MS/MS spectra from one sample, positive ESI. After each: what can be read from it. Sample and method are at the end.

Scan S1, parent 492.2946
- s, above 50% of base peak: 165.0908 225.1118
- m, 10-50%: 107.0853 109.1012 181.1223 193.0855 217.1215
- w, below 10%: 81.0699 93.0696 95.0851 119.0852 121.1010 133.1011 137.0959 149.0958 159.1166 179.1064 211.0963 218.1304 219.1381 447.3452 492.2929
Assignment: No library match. Formula: undetermined. Low-mass fragments fit 159.1166 C12H15+, 149.0958 C10H13O+, 137.0959 C9H13O+, 121.1010 C9H13+, 119.0852 C9H11+, 109.1012 C8H13+, 107.0853 C8H11+, 95.0851 C7H11+, 93.0696 C7H9+, 81.0699 C6H9+. Retention 645 s.

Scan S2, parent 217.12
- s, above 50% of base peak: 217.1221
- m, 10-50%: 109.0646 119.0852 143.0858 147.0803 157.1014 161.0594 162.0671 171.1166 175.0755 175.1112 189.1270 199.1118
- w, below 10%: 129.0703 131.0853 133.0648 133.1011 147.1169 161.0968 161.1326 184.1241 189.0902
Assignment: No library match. Formula: undetermined. Low-mass fragments fit 161.1326 C12H17+, 147.1169 C11H15+, 143.0858 C11H11+, 119.0852 C9H11+, 109.0646 C7H9O+. Retention 650 s.

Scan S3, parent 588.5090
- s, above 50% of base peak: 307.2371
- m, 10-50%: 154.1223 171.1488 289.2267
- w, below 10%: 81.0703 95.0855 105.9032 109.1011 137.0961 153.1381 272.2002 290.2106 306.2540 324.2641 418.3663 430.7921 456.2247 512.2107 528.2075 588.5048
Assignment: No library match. Formula: undetermined. Low-mass fragments fit 171.1488 C9H19N2O+, 154.1223 C9H16NO+. Retention 682 s.

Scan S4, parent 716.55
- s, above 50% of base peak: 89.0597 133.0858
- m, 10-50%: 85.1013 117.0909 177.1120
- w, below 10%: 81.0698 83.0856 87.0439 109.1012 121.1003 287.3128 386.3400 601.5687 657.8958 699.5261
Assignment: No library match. Formula: undetermined. Low-mass fragments fit 117.0909 C6H13O2+, 109.1012 C8H13+, 89.0597 C4H9O2+, 87.0439 C4H7O2+, 85.1013 C6H13+, 83.0856 C6H11+. Retention 675 s.

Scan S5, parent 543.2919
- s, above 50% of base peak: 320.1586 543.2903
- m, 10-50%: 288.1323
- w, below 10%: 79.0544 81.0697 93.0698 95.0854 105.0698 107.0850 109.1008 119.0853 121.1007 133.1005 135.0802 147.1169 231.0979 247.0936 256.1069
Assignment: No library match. Formula: undetermined. Retention 643 s.

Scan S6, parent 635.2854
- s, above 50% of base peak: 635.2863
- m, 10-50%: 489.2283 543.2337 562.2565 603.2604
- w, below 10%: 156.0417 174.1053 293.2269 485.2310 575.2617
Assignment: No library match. Formula: undetermined. Retention 721 s.

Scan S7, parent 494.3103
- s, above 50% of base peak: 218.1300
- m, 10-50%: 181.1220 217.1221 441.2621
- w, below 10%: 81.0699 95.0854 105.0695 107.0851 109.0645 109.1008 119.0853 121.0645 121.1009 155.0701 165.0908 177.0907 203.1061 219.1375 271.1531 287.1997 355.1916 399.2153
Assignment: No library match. Formula: undetermined. Retention 630 s.

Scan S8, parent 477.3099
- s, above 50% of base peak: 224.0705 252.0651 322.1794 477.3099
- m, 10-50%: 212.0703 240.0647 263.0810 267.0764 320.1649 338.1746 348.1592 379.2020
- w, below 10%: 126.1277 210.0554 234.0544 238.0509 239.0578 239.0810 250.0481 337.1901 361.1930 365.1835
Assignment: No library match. Formula: undetermined. Low-mass fragments fit 126.1277 C8H16N+. Retention 717 s.

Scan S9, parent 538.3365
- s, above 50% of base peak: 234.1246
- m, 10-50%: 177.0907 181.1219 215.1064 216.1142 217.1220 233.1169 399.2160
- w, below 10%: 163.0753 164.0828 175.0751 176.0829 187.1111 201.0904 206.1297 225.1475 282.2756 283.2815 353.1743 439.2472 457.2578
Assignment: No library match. Formula: undetermined. Retention 642 s.

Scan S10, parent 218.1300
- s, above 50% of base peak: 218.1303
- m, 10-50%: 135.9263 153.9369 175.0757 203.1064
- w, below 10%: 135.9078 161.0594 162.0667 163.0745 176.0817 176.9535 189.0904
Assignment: Reads as calcium adduct ion (CaC8H22N2O2+). Retention 652 s.

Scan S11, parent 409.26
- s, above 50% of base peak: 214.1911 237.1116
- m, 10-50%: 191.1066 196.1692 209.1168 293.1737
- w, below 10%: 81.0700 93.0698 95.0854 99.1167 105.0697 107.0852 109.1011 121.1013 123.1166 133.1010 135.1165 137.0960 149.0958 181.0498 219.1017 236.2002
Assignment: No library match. Formula: undetermined. Low-mass fragments fit 149.0958 C10H13O+, 135.1165 C10H15+, 123.1166 C9H15+, 121.1013 C9H13+, 109.1011 C8H13+, 107.0852 C8H11+, 105.0697 C8H9+, 99.1167 C7H15+, 95.0854 C7H11+, 93.0698 C7H9+, 81.0700 C6H9+. Retention 631 s.

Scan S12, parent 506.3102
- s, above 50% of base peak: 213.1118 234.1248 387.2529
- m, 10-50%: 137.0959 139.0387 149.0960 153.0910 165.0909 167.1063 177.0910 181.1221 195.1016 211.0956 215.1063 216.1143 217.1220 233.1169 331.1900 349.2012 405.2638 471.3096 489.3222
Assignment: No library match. Formula: undetermined. Low-mass fragments fit 153.0910 C9H13O2+, 149.0960 C10H13O+, 139.0387 C7H7O3+, 137.0959 C9H13O+. Retention 649 s.

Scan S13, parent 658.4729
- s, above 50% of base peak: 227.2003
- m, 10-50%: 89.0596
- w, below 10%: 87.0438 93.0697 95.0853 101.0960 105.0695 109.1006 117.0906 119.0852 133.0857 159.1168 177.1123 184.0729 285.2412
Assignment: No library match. Formula: undetermined. Low-mass fragments fit 89.0596 C4H9O2+. Retention 633 s.

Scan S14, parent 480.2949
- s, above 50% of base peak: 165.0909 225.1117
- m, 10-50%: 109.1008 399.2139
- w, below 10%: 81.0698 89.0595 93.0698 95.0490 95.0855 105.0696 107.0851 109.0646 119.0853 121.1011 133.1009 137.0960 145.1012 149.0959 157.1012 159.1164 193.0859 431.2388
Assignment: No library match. Formula: undetermined. Low-mass fragments fit 159.1164 C12H15+, 157.1012 C12H13+, 149.0959 C10H13O+, 137.0960 C9H13O+, 121.1011 C9H13+, 119.0853 C9H11+, 109.1008 C8H13+, 109.0646 C7H9O+, 107.0851 C8H11+, 105.0696 C8H9+, 95.0855 C7H11+, 95.0490 C6H7O+, 93.0698 C7H9+, 89.0595 C4H9O2+, 81.0698 C6H9+. Retention 630 s.

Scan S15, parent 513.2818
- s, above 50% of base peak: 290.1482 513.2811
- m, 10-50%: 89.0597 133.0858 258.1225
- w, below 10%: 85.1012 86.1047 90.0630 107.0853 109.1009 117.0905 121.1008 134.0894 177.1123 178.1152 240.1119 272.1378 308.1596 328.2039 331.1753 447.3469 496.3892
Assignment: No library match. Formula: undetermined. Low-mass fragments fit 89.0597 C4H9O2+, 85.1012 C6H13+. Retention 650 s.

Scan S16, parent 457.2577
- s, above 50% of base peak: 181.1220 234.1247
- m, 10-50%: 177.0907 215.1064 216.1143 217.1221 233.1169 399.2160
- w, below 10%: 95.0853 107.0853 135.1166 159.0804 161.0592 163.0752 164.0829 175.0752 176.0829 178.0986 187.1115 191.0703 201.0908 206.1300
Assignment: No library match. Formula: undetermined. Retention 643 s.
